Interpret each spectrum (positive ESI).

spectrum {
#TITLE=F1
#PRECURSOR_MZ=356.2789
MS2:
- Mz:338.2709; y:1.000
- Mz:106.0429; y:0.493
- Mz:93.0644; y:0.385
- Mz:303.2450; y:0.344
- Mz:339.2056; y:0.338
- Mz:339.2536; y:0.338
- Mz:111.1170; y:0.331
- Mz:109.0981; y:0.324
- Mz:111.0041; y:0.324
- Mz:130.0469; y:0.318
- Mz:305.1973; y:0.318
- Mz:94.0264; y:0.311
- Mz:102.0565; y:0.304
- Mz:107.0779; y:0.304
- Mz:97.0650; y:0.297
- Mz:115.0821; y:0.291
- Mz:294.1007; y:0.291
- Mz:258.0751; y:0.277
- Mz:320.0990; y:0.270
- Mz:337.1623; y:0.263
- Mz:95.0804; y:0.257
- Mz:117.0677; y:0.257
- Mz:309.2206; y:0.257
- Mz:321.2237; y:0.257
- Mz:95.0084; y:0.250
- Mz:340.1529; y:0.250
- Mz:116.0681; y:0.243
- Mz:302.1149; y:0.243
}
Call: Peaks explained: 339.2536 C20H35O4+, 338.2709 C20H36NO3+. Tentative composition C20H38NO4+. Much of the strong signal is not assigned to this ion. tR 18.1 min.

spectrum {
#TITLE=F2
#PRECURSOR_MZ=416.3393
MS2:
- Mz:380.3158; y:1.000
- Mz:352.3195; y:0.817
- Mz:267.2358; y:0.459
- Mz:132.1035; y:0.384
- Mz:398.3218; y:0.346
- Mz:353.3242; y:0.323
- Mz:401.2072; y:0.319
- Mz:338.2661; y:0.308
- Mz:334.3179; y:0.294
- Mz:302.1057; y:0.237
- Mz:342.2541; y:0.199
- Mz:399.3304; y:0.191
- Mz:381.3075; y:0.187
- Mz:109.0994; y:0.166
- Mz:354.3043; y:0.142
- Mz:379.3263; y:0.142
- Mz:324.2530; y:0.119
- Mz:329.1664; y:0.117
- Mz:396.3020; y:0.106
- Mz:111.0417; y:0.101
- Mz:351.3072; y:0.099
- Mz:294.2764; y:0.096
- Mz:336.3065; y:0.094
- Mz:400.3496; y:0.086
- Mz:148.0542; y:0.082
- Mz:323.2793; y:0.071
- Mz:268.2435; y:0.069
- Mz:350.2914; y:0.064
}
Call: Losses from the precursor: 2 H2O to 380.3158, CH2O2 + H2O to 352.3195. Tentative composition C23H46NO5+. Confidence 0.57. tR 19.0 min.

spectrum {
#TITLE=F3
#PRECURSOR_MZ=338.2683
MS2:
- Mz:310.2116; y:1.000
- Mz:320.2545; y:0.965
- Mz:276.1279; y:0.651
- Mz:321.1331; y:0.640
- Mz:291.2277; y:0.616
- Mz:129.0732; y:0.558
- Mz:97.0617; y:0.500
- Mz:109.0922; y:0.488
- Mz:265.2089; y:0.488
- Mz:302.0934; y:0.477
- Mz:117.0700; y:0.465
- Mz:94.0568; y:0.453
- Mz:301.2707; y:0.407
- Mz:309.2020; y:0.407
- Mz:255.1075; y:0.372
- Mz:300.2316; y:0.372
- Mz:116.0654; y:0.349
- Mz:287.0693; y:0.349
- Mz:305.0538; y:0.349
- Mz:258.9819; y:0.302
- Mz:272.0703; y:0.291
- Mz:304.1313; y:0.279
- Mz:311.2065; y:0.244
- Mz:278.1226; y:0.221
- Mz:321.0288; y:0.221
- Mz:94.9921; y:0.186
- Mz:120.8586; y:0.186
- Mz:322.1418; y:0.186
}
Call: Losses from the precursor: H2O to 320.2545. Assigned ions: 320.2545 C20H34NO2+, 291.2277 C19H31O2+. Tentative composition C20H36NO3+. Much of the strong signal is not assigned to this ion. tR 18.1 min.

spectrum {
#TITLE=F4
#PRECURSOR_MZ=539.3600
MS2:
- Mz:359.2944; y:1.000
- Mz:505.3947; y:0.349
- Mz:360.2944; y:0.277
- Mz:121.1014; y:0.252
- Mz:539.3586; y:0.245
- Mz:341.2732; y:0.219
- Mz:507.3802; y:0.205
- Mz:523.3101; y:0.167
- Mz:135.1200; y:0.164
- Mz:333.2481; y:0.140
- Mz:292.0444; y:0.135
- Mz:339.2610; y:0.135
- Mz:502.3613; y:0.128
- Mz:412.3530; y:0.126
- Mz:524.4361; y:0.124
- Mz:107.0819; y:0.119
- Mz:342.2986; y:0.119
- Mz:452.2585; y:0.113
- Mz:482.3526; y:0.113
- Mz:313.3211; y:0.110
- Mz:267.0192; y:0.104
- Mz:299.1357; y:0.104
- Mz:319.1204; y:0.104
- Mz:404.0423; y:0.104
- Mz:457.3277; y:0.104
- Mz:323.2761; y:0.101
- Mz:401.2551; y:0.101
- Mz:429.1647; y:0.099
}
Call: Losses from the precursor: C6H12O6 to 359.2944. Fragments with one fitting formula: 121.1014 C9H13+. tR 18.2 min.

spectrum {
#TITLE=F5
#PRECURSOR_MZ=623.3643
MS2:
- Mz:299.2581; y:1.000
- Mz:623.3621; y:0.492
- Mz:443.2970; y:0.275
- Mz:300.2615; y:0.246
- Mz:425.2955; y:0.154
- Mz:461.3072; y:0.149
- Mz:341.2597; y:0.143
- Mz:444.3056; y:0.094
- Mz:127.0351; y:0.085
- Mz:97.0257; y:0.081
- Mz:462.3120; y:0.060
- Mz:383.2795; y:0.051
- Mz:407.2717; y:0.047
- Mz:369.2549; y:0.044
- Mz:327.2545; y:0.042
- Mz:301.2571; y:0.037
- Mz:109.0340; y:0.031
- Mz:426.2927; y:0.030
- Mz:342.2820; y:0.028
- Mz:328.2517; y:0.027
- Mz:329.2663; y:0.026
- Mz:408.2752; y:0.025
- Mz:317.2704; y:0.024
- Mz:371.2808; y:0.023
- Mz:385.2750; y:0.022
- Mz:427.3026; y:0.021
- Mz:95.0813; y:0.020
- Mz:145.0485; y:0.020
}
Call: Losses from the precursor: C6H10O5 to 461.3072, C6H12O6 to 443.2970, C12H20O10 to 299.2581. tR 19.5 min.

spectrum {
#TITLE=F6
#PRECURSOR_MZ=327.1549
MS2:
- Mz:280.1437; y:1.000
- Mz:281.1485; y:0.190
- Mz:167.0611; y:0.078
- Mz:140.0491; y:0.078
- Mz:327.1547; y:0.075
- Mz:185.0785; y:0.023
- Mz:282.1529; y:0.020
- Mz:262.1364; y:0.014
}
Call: Ranked ion formulas (unconfirmed): C15H23N2O6+ (score 0.70, explains 95%). If right, neutral C15H22N2O6, [M+H]+. tR 20.0 min.

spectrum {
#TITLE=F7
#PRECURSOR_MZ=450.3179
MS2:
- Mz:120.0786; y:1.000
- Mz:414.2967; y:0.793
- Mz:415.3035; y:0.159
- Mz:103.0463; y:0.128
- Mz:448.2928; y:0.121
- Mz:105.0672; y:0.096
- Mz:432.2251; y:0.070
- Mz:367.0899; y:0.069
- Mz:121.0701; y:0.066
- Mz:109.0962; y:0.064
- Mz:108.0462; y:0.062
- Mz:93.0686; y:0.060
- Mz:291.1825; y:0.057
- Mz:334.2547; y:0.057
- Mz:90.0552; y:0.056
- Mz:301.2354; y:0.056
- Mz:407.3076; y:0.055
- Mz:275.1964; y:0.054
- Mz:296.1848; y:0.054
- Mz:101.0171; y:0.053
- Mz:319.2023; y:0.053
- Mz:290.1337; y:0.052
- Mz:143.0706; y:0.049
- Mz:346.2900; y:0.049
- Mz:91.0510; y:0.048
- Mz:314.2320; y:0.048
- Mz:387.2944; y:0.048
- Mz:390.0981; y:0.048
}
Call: Losses from the precursor: 2 H2O to 414.2967. Fragments with one fitting formula: 90.0552 C3H8NO2+. tR 18.7 min.

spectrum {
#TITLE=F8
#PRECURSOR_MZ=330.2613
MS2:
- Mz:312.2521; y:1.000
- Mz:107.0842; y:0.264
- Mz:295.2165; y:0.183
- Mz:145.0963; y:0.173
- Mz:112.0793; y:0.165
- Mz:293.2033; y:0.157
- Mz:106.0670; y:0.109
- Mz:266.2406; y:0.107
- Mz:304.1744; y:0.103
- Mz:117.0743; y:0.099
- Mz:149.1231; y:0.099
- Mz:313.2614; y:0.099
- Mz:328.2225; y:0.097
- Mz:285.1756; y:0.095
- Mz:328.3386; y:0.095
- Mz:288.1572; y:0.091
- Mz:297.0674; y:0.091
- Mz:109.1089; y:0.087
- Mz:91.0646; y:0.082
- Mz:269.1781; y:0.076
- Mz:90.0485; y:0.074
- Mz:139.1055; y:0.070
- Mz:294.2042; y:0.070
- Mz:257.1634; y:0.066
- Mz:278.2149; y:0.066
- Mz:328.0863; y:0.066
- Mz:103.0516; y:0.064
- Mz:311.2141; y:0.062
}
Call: Tentative composition C18H36NO4+. This scan alone may not settle the call. Confidence 0.79. tR 18.0 min.

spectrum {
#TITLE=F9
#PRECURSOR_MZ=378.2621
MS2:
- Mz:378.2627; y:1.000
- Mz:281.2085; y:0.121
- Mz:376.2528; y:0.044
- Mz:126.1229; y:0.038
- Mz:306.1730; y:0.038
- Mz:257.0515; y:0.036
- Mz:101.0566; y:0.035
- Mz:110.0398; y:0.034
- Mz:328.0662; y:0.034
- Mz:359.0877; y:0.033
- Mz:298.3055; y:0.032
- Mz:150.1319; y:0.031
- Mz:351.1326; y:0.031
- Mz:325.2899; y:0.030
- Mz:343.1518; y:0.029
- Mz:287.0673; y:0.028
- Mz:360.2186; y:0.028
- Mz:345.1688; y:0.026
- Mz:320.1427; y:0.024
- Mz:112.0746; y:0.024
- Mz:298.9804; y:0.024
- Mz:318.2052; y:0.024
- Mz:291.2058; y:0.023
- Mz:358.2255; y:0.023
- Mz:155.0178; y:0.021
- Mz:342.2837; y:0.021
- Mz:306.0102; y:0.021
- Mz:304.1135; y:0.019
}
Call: Losses from the precursor: HCl to 342.2837, SO3 to 298.3055. tR 19.4 min.

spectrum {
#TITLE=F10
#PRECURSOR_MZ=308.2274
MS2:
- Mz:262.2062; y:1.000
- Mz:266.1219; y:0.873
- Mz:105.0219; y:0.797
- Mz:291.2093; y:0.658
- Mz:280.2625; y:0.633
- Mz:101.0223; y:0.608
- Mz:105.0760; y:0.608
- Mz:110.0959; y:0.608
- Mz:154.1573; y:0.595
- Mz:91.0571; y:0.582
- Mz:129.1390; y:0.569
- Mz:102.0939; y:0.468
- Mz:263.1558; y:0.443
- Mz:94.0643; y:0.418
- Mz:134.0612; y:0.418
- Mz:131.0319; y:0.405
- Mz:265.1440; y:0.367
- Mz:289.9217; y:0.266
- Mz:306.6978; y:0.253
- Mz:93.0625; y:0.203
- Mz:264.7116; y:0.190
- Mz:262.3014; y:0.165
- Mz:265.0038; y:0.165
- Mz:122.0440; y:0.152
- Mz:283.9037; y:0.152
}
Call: Fragments with one fitting formula: 154.1573 C10H20N+, 129.1390 C7H17N2+. tR 18.4 min.

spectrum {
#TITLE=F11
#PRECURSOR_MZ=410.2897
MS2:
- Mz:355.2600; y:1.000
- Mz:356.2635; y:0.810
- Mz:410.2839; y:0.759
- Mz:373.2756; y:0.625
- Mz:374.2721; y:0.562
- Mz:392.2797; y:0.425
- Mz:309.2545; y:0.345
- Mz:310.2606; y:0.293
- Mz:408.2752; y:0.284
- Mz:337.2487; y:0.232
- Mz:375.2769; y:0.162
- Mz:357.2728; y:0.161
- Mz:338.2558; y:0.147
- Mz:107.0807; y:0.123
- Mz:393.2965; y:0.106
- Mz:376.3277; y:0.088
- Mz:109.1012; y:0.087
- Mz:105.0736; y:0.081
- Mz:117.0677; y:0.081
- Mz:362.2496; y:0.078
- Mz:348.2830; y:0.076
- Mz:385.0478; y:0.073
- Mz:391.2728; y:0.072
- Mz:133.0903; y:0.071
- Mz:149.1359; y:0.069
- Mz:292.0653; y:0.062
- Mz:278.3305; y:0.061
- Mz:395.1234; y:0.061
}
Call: Losses from the precursor: H2O to 392.2797. Tentative composition C23H40NO5+. tR 18.6 min.

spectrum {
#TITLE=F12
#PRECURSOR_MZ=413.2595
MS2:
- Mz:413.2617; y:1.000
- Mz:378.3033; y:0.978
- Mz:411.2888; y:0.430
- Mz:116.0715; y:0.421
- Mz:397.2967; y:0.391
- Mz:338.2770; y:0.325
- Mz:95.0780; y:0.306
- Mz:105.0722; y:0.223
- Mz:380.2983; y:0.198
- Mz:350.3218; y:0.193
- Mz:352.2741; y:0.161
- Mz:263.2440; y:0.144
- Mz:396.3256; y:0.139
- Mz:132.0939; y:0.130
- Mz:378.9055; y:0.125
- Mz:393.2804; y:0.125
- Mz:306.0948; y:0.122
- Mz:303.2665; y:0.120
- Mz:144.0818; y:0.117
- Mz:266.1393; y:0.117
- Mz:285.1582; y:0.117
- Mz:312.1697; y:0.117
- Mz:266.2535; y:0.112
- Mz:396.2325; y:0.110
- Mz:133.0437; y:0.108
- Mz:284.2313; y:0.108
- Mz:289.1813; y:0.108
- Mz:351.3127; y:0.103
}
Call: Losses from the precursor: NH3 to 396.2325. Fragments with one fitting formula: 116.0715 C5H10NO2+. tR 18.7 min.

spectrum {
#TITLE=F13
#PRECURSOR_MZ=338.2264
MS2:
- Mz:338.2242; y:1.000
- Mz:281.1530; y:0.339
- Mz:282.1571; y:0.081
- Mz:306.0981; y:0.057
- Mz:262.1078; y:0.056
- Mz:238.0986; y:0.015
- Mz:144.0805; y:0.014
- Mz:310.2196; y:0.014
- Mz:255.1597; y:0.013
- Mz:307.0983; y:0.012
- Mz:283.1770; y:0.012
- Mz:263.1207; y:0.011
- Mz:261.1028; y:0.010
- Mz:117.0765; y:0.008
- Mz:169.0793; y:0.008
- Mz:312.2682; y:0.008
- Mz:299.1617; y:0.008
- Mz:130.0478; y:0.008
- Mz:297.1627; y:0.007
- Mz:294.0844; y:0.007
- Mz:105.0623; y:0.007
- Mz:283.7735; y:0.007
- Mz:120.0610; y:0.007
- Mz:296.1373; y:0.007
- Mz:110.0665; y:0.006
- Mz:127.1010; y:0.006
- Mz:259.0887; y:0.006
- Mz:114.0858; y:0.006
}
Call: Ranked ion formulas (unconfirmed): C19H33NO2P+ (score 0.30, explains 45%). tR 18.7 min.

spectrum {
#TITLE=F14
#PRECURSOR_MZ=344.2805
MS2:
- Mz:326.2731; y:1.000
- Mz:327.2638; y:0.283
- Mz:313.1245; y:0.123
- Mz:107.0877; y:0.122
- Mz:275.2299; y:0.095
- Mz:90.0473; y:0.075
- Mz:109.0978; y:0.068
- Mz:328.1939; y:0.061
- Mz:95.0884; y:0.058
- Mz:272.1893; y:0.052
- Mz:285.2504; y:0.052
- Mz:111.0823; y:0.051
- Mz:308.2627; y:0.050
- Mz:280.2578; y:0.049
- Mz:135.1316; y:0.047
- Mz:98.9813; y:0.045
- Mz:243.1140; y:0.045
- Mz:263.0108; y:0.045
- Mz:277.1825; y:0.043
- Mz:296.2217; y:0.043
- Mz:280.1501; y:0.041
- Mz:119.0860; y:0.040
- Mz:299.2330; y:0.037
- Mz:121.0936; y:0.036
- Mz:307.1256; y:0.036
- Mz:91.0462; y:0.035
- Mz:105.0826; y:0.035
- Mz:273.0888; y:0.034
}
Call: Tentative composition C19H38NO4+. tR 19.4 min.

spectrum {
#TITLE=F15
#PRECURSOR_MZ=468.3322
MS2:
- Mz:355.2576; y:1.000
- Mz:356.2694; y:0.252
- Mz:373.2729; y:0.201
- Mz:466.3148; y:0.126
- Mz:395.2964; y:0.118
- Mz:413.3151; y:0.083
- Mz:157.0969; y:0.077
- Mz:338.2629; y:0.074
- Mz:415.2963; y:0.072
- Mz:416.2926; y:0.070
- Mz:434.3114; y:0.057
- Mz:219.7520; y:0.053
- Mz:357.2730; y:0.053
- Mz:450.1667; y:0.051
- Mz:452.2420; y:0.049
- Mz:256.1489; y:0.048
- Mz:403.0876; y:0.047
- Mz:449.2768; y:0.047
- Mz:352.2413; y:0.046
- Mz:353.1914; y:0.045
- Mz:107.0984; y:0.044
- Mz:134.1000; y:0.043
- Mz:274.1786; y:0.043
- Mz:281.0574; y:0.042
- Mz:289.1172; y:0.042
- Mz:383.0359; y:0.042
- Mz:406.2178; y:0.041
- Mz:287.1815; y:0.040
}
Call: Tentative composition C26H46NO6+. Likely class: Steroids and steroid derivatives. Confidence 0.59. tR 19.8 min.

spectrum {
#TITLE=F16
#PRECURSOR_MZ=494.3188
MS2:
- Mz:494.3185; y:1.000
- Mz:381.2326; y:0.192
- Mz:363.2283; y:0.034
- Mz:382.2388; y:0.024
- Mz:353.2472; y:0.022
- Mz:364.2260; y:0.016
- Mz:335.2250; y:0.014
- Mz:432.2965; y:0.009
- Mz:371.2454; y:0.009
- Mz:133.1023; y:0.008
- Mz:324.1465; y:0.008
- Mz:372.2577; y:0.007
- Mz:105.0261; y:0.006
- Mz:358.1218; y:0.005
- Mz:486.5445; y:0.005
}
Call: Ranked ion formulas (unconfirmed): C31H45NO2P+ (score 0.08, explains 88%). tR 19.1 min.

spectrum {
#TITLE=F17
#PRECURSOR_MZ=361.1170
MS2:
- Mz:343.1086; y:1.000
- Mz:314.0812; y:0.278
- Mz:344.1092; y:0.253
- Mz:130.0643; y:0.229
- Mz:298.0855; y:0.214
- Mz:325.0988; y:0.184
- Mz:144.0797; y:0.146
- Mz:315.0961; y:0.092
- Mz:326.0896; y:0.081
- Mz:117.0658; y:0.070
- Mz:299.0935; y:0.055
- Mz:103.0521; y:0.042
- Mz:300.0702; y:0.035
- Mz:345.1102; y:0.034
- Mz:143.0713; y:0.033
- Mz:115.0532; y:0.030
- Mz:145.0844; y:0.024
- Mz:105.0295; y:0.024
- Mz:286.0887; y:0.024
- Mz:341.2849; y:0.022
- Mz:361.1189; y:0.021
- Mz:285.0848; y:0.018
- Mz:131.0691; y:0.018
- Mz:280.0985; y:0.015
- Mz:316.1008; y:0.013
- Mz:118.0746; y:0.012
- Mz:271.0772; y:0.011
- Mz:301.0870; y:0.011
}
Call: Ranked ion formulas (unconfirmed): C18H18FN2O5+ (score 0.66, explains 87%); C13H21N4O6S+ (score 0.10, explains 87%). If right, neutral C18H17FN2O5, [M+H]+. Under C18H18FN2O5+: main product ions: 343.1086 C18H16FN2O4+, 314.0812 C17H13FNO4+, 298.0855 C17H13FNO3+. tR 20.3 min.

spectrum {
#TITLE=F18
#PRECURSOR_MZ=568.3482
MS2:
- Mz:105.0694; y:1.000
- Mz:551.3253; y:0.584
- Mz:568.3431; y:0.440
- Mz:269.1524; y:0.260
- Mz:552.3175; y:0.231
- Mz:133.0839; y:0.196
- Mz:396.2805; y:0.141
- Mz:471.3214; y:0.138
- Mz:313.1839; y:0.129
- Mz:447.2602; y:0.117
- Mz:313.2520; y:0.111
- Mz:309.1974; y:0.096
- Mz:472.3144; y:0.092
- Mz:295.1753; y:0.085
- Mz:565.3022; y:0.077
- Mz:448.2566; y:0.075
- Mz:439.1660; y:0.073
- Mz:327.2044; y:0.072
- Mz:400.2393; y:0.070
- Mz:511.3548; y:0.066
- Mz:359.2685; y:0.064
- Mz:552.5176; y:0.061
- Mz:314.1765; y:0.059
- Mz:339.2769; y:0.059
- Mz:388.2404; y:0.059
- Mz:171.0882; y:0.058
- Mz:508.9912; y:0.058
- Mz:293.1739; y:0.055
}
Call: Ranked ion formulas (unconfirmed): C30H50NO9+ (score 0.49, explains 86%). tR 19.3 min.

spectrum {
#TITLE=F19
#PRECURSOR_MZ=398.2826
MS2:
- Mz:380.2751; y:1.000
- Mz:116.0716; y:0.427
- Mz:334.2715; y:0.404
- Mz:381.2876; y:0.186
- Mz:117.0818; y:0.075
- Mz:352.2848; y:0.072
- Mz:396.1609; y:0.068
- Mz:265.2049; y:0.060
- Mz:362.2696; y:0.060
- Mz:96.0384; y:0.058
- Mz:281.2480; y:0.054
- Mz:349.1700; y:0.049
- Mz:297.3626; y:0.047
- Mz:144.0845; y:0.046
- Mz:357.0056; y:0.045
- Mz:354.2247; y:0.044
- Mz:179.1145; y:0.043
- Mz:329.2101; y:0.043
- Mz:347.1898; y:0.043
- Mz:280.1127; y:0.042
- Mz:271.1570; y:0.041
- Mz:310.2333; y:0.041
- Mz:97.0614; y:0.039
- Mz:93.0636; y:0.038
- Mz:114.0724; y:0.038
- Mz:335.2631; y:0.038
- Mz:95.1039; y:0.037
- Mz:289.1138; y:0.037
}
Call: Fragments with one fitting formula: 116.0716 C5H10NO2+. Ranked ion formulas (unconfirmed): C21H40N3O2S+ (score 0.15, explains 54%). tR 18.9 min.

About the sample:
Sample origin: Bacillus
Acquired on: micrOTOF-Q II
Sample: insecticidal activity class: C; method: C18 reverse phase, ESI positive, micrOTOF-Q II; medium: A1 liquid medium; setting: marine, Antarctica; extract: ethyl acetate; material: bacterial culture extract
Data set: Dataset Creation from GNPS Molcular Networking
Tags: Marine, Bacteria
